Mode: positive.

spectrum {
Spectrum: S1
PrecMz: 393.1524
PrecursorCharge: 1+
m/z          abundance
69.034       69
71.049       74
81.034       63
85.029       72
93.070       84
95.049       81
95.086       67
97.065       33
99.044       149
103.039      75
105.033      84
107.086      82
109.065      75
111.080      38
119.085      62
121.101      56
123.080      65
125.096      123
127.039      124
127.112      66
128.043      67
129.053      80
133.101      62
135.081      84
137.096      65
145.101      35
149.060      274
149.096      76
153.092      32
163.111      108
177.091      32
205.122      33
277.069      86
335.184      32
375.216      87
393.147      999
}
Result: Small ions: 149.096 C10H13O+, 145.101 C11H13+, 137.096 C9H13O+, 135.081 C9H11O+, 133.101 C10H13+, 127.112 C8H15O+, 127.039 C6H7O3+, 121.101 C9H13+, 119.085 C9H11+, 109.065 C7H9O+, 107.086 C8H11+, 103.039 C4H7O3+, 99.044 C5H7O2+, 97.065 C6H9O+, 95.086 C7H11+, 95.049 C6H7O+, 93.070 C7H9+, 85.029 C4H5O2+, 81.034 C5H5O+, 71.049 C4H7O+, 69.034 C4H5O+. Candidate ion formulas, none certain: C18H26NaO8+ (score 0.13, explains 95%). RT 3.6 min.

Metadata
Mass spectrometer: Q Exactive
Method: C18 RP-UHPLC Q Exactive positive
Run type: blank
Data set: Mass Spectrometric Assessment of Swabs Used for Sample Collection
